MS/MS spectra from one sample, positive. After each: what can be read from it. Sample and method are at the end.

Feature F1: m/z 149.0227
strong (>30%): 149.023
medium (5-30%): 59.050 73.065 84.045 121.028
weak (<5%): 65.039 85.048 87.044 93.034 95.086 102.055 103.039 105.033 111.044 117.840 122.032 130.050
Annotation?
Tentative composition C8H5O3+. tR 140 s.

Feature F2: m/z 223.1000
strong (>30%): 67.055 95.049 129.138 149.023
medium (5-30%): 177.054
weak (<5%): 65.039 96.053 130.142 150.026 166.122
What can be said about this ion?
By mass alone: 67.055 C5H7+. No formula scored well. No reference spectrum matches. tR 144 s.

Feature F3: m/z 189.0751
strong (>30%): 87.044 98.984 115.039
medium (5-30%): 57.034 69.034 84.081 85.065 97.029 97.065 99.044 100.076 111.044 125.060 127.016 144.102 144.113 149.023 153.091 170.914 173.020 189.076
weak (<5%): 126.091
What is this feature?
By mass alone: 125.060 C7H9O2+, 115.039 C5H7O3+, 111.044 C6H7O2+, 99.044 C5H7O2+, 97.065 C6H9O+, 97.029 C5H5O2+, 87.044 C4H7O2+, 85.065 C5H9O+, 84.081 C5H10N+, 69.034 C4H5O+, 57.034 C3H5O+. No formula scored well. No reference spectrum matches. tR 141 s.

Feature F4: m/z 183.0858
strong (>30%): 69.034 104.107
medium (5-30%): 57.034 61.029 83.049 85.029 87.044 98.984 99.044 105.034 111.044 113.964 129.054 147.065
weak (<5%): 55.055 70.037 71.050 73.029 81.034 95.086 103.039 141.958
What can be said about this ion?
[M+H]+ of C6H14O6; probably Mannitol, OCC(O)C(O)C(O)C(O)CO or a near isomer. Class: Organooxygen compounds. Estimated probability 0.88. tR 138 s.
Peaks:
147.065: C6H11O4+
129.054: C6H9O3+
111.044: C6H7O2+
99.044: C5H7O2+
87.044: C4H7O2+
85.029: C4H5O2+
83.049: C5H7O+
81.034: C5H5O+
71.050: C4H7O+
69.034: C4H5O+
61.029: C2H5O2+
57.034: C3H5O+
Candidates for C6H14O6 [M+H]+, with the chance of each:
Mannitol, OCC(O)C(O)C(O)C(O)CO (88%)
other (12%)

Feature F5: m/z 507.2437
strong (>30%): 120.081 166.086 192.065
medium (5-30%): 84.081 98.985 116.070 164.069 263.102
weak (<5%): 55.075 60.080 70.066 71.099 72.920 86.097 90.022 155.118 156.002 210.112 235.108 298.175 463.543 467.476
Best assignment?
By mass alone: 120.081 C8H10N+, 116.070 C5H10NO2+, 84.081 C5H10N+. No formula scored well. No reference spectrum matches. tR 132 s.

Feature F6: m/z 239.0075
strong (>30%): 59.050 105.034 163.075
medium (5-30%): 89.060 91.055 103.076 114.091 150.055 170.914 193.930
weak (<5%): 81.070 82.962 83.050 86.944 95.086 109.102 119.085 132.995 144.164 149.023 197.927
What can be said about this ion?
By mass alone: 59.050 C3H7O+. No formula scored well. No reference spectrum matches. tR 143 s.

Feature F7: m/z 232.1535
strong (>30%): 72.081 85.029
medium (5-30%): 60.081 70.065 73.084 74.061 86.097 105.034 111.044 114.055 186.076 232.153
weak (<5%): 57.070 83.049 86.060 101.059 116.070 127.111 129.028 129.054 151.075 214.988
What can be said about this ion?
Composition C11H22NO4+; not identified further. This scan alone may not settle the call. Estimated probability 0.98. tR 136 s.
Peaks:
232.153: C11H22NO4+ (precursor)
151.075: C9H11O2+
129.054: C6H9O3+
127.111: C8H15O+
116.070: C5H10NO2+
114.055: C5H8NO2+
111.044: C6H7O2+
105.034: C7H5O+
86.097: C5H12N+
86.060: C4H8NO+
85.029: C4H5O2+
83.049: C5H7O+
74.061: C3H8NO+
72.081: C4H10N+
70.065: C4H8N+
60.081: C3H10N+

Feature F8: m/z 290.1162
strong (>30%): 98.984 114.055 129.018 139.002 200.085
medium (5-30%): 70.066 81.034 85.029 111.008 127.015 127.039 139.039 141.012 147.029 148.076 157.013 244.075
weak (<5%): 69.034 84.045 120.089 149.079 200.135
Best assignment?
Mass differences fit C2H6O to 244.075. By mass alone: 139.039 C7H7O3+, 127.039 C6H7O3+, 114.055 C5H8NO2+, 111.008 C5H3O3+, 85.029 C4H5O2+, 81.034 C5H5O+, 70.066 C4H8N+. No formula scored well. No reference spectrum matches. tR 130 s.

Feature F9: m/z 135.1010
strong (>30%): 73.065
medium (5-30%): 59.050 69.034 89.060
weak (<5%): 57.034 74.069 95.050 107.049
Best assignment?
[M+H]+ of C6H14O3, probably 2-(2-Ethoxyethoxy)ethanol, CCOCCOCCO. Class: Organooxygen compounds. Estimated probability 0.77. tR 135 s.
Peaks:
89.060: C4H9O2+
73.065: C4H9O+ from *CCOCC
69.034: C4H5O+
59.050: C3H7O+
Candidates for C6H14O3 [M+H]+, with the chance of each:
2-(2-Ethoxyethoxy)ethanol, CCOCCOCCO (77%)
other (23%)

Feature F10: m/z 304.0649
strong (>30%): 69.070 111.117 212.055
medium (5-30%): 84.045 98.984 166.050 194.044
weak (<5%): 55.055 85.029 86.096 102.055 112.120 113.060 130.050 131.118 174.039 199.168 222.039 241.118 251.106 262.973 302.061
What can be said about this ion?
Tentative composition C11H14NO9+. Estimated probability 0.68. tR 140 s.
Peaks:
212.055: C9H10NO5+
194.044: C9H8NO4+
166.050: C8H8NO3+
84.045: C4H6NO+
69.070: C5H9+

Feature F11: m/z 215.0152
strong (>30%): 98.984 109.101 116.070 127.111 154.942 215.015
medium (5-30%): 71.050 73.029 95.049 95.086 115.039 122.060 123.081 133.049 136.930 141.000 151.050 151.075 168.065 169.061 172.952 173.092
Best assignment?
By mass alone: 115.039 C5H7O3+, 73.029 C3H5O2+. No formula scored well. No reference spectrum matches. tR 139 s.

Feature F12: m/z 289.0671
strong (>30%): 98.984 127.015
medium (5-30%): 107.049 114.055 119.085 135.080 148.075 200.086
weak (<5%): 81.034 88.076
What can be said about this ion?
C8H18O9P+; most likely C8H17O9P as [M+H]+. No structure assigned. Estimated probability 0.79. tR 142 s.
Peaks:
127.015: C2H8O4P+
107.049: C7H7O+
98.984: H4O4P+
81.034: C5H5O+
Candidates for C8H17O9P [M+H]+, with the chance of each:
ethyl (2,3,4,5,6-pentahydroxycyclohexyl) hydrogen phosphate, CCOP(=O)(O)OC1C(O)C(O)C(O)C(O)C1O (46%)
other (54%)

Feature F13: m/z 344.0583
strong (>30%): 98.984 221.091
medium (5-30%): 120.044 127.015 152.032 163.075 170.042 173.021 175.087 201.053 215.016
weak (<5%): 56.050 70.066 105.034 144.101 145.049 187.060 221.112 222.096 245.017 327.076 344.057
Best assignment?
C11H15NNaO10+; most likely C11H15NO10 as [M+Na]+. No structure assigned. This scan alone may not settle the call. Estimated probability 0.76. tR 144 s.
Peaks:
344.057: C11H15NNaO10+ (precursor)
215.016: C6H8NaO7+
201.053: C10H10NaO3+
173.021: C8H6NaO3+
170.042: C5H9NNaO4+
163.075: C10H11O2+
152.032: C5H7NNaO3+
127.015: C7H4NaO+
120.044: C7H6NO+
56.050: C3H6N+

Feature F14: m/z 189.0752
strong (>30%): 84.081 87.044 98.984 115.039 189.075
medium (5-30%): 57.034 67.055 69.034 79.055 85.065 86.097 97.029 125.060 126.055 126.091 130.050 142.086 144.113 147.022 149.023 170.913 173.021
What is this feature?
By mass alone: 130.050 C5H8NO3+, 126.091 C7H12NO+, 126.055 C6H8NO2+, 125.060 C7H9O2+, 115.039 C5H7O3+, 97.029 C5H5O2+, 87.044 C4H7O2+, 85.065 C5H9O+, 84.081 C5H10N+, 79.055 C6H7+, 69.034 C4H5O+, 67.055 C5H7+. No formula scored well. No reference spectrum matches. tR 130 s.

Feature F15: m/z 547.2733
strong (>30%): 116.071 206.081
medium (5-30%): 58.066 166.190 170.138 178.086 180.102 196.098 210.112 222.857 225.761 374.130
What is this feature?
By mass alone: 116.071 C5H10NO2+, 58.066 C3H8N+. No formula scored well. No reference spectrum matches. tR 131 s.

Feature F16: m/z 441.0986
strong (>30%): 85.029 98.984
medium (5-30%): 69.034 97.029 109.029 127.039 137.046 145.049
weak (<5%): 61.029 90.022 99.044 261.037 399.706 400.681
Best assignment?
C12H26O15P+; most likely C12H25O15P as [M+H]+. No structure assigned. Estimated probability 0.85. tR 136 s.
Peaks:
145.049: C6H9O4+
127.039: C6H7O3+
109.029: C6H5O2+
98.984: H4O4P+
97.029: C5H5O2+
85.029: C4H5O2+
69.034: C4H5O+

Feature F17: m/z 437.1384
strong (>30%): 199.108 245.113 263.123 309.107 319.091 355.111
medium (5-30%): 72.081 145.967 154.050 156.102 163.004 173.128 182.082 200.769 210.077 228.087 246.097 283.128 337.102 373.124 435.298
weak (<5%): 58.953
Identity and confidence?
[M+H]+ of C16H24N2O12; best candidate, uncertain: Rhizoferrin, O=C(O)CC(O)(CC(=O)NCCCCNC(=O)CC(O)(CC(=O)O)C(=O)O)C(=O)O. Class: Carboxylic acids and derivatives. Estimated probability 0.53. tR 131 s.
Peaks:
373.124: C15H21N2O9+
337.102: C15H17N2O7+
319.091: C15H15N2O6+
309.107: C14H17N2O6+
283.128: C13H19N2O5+
263.123: C10H19N2O6+
246.097: C10H16NO6+
245.113: C10H17N2O5+
228.087: C10H14NO5+
210.077: C10H12NO4+
199.108: C9H15N2O3+
173.128: C8H17N2O2+
156.102: C8H14NO2+
154.050: C7H8NO3+
72.081: C4H10N+
Candidates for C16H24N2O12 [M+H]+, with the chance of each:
Rhizoferrin, O=C(O)CC(O)(CC(=O)NCCCCNC(=O)CC(O)(CC(=O)O)C(=O)O)C(=O)O (53%)
O=C(CC(O)C(C(=O)O)C(=O)O)NCCCCNC(=O)CC(O)C(C(=O)O)C(=O)O (10%)
other (37%)

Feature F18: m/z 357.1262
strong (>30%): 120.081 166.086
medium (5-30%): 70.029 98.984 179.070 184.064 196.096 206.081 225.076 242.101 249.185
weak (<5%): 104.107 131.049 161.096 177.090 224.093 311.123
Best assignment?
Tentative composition C15H21N2O8+. This scan alone may not settle the call. Estimated probability 0.51. tR 130 s.
Peaks:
225.076: C11H13O5+
206.081: C11H12NO3+
196.096: C10H14NO3+
179.070: C10H11O3+
166.086: C9H12NO2+
120.081: C8H10N+
70.029: C3H4NO+

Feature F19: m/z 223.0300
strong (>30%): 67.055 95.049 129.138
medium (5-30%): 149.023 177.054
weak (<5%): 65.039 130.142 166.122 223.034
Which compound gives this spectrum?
No formula scored well. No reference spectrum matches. tR 141 s.

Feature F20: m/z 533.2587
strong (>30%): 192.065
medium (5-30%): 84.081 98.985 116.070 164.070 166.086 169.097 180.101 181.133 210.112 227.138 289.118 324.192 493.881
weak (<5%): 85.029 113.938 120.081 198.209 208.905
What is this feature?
Tentatively H-Thr-Phe-OH, CC(O)C(N)C(=O)NC(Cc1ccccc1)C(=O)O or a related isomer (C13H18N2O4, [2M+H]+). This ion alone may not settle the call. Estimated probability 0.54. tR 131 s.
Peaks:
324.192: C16H26N3O4+
289.118: C15H17N2O4+
227.138: C11H19N2O3+
210.112: C11H16NO3+
192.065: C10H10NO3+
181.133: C10H17N2O+
180.101: C10H14NO2+
169.097: C8H13N2O2+
166.086: C9H12NO2+
164.070: C9H10NO2+
120.081: C8H10N+
116.070: C5H10NO2+
85.029: C4H5O2+
84.081: C5H10N+

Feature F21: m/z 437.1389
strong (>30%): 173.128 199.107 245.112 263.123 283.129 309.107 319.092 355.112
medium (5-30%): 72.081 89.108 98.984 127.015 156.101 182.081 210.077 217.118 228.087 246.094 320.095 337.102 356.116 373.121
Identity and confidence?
[M+H]+ of C16H24N2O12; best candidate, uncertain: Rhizoferrin, O=C(O)CC(O)(CC(=O)NCCCCNC(=O)CC(O)(CC(=O)O)C(=O)O)C(=O)O. Estimated probability 0.53. tR 142 s.
Peaks:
355.112: C15H19N2O8+
337.102: C15H17N2O7+
319.092: C15H15N2O6+
309.107: C14H17N2O6+
283.129: C13H19N2O5+
263.123: C10H19N2O6+
245.112: C10H17N2O5+
217.118: C9H17N2O4+
210.077: C10H12NO4+
199.107: C9H15N2O3+
182.081: C9H12NO3+
173.128: C8H17N2O2+
156.101: C8H14NO2+
89.108: C4H13N2+
72.081: C4H10N+
Candidates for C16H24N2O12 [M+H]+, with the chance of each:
Rhizoferrin, O=C(O)CC(O)(CC(=O)NCCCCNC(=O)CC(O)(CC(=O)O)C(=O)O)C(=O)O (53%)
O=C(CC(O)C(C(=O)O)C(=O)O)NCCCCNC(=O)CC(O)C(C(=O)O)C(=O)O (10%)
other (37%)

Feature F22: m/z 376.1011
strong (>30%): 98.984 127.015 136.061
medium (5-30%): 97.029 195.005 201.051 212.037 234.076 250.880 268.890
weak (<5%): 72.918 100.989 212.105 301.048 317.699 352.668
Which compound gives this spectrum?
C12H19N5O7P+; most likely C12H18N5O7P as [M+H]+. No structure assigned. Class: Purine nucleotides. Estimated probability 0.81. tR 140 s.
Peaks:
195.005: C5H8O6P+
136.061: C5H6N5+
127.015: C2H8O4P+
98.984: H4O4P+
97.029: C5H5O2+
Candidates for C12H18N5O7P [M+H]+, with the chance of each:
CCOP(=O)(O)OCC1OC(n2cnc3c(N)ncnc32)C(O)C1O (24%)
CCOP(=O)(O)OC1C(CO)OC(n2cnc3c(N)ncnc32)C1O (in silico) (3%)
other (73%)

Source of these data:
Organisms in the study include: Bacteria, Fungi
Mass spectrometer: Q Exactive Plus
Study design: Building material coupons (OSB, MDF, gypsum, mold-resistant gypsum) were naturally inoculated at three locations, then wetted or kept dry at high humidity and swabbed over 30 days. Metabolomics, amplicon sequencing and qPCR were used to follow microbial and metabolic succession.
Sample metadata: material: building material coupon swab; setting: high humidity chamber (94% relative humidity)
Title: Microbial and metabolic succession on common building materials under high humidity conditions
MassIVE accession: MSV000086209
